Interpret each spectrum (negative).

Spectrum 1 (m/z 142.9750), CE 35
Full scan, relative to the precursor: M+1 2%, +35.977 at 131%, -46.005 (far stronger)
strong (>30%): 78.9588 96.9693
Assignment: Ion formula probably CH4O6P-. (p = 0.87). Retention 1.2 min.
Peak assignments: 78.9588: O3P- loss of CH2O2 + H2O; 96.9693: H2O4P- loss of CH2O2

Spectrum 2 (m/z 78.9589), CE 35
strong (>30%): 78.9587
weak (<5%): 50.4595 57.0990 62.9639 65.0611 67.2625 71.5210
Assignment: Composition O3P-; not identified further. May be an in-source fragment. Retention 1.2 min.

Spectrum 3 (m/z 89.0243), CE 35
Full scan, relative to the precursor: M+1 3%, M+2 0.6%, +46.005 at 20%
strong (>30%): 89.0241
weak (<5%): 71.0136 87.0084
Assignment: [M-H]- of C3H6O3; best candidate, uncertain: Lactic acid, CC(O)C(=O)O. This scan alone may not settle the call. (p = 0.67). Retention 1.2 min.
Possible structures for C3H6O3 [M-H]- (probability): Lactic acid, CC(O)C(=O)O: 67%; Dihydroxyacetone, O=C(CO)CO: 7%; not listed: 26%
Peak assignments: 71.0136: C3H3O2- loss of H2O; 89.0241: C3H5O3- precursor

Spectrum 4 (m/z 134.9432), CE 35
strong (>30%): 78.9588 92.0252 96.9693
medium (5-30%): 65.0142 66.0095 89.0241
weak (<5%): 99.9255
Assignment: Not annotated. The spectrum may be mixed. Retention 1.0 min.

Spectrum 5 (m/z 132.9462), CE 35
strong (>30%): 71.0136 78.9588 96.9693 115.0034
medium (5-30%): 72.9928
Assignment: Likely inorganic or metal-containing ion. (p = 0.80) The spectrum may be mixed. Retention 1.1 min.

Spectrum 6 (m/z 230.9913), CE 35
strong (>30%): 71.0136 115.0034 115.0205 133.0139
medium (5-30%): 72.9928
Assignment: Ion C4H8O9P-, likely [M-H]- of C4H9O9P; structure open. (p = 0.82) The spectrum may be mixed. Retention 1.0 min.
Peak assignments: 71.0136: C3H3O2-; 72.9928: C2HO3-; 115.0034: C4H3O4-; 133.0139: C4H5O5- loss of H3PO4

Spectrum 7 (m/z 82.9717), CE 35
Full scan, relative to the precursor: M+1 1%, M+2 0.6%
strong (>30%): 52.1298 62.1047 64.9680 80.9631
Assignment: Likely inorganic or metal-containing ion. This scan alone may not settle the call. (p = 0.78). Retention 1.2 min.

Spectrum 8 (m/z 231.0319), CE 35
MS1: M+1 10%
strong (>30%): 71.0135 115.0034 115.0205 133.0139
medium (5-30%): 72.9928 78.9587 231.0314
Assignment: No confident match or formula. Retention 1.1 min.

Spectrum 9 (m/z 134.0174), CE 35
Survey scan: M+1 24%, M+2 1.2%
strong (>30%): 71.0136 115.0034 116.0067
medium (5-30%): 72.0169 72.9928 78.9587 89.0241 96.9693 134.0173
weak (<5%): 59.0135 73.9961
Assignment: Ion C4H5O5-, likely [M-H]- of C4H6O5; structure open. The selected precursor is its M+1 isotope peak. (p = 0.78). Retention 1.0 min.

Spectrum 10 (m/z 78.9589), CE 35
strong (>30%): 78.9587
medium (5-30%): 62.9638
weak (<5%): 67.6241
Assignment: Composition O3P-; not identified further. May be an in-source fragment. Retention 1.2 min.

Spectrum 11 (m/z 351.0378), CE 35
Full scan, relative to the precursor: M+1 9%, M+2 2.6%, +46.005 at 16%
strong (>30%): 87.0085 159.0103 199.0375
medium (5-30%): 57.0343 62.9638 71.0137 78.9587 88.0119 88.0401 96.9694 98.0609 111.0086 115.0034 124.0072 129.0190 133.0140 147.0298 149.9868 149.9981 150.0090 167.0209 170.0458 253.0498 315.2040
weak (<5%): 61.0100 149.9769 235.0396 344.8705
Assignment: Not annotated. Retention 1.0 min.

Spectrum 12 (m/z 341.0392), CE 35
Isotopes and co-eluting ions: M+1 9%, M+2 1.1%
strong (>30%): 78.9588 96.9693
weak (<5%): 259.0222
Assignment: Likely inorganic or metal-containing ion. (p = 0.80). Retention 1.2 min.

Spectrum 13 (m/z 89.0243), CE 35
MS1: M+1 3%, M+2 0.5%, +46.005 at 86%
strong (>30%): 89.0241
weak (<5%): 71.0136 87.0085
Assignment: Ion C3H5O3-, likely [M-H]- of C3H6O3; structure open. (p = 0.97). Retention 1.1 min.
Possible structures for C3H6O3 [M-H]- (probability): Lactic acid, CC(O)C(=O)O: 36%; Dihydroxyacetone, O=C(CO)CO: 8%; not listed: 56%
Peak assignments: 71.0136: C3H3O2- loss of H2O; 89.0241: C3H5O3- precursor

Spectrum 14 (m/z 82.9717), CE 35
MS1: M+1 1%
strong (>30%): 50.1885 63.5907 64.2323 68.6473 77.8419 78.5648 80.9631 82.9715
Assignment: Likely inorganic or metal-containing ion. This scan alone may not settle the call. (p = 0.78). Retention 1.1 min.

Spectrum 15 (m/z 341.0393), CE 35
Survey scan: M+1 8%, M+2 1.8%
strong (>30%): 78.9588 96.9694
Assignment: Likely inorganic or metal-containing ion. (p = 0.80). Retention 1.1 min.

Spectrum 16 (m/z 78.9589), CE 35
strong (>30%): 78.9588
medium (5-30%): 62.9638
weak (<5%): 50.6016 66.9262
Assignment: Composition O3P-; not identified further. May be an in-source fragment. Retention 1.1 min.

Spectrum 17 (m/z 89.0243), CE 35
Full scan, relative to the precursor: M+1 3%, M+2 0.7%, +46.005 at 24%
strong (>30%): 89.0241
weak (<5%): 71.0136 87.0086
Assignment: Ion C3H5O3-, likely [M-H]- of C3H6O3; structure open. (p = 0.97). Retention 1.1 min.
Possible structures for C3H6O3 [M-H]- (probability): Lactic acid, CC(O)C(=O)O: 36%; Dihydroxyacetone, O=C(CO)CO: 8%; not listed: 56%
Peak assignments: 71.0136: C3H3O2- loss of H2O; 89.0241: C3H5O3- precursor

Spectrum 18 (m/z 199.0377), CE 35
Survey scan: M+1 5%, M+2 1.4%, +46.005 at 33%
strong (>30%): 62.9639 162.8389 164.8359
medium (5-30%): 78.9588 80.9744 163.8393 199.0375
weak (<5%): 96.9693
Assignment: Ion C5H12O6P-, likely [M-H]- of C5H13O6P; structure open. Some main peaks are unassigned, so the spectrum may be mixed. Retention 1.0 min.

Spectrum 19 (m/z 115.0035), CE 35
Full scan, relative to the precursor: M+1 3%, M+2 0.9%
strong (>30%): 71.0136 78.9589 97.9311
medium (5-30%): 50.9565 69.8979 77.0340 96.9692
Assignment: Ion formula probably C4H3O4-. May be an in-source fragment. Some main peaks are unassigned, so the spectrum may be mixed. Retention 1.0 min.

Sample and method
Sample origin: Homo sapiens
Acquired on: Thermo Fusion Tribrid Orbitrap
Material: colon biopsy
Clinical group: ulcerative colitis
Treatment: before FMT-AID
Sample metadata: chromatography: Reversed phase; ACQUITY UPLC CSH C18 (100 x 1 mm, 1.7 um); factor: Pre-FMT; sample source: Biopsy
Data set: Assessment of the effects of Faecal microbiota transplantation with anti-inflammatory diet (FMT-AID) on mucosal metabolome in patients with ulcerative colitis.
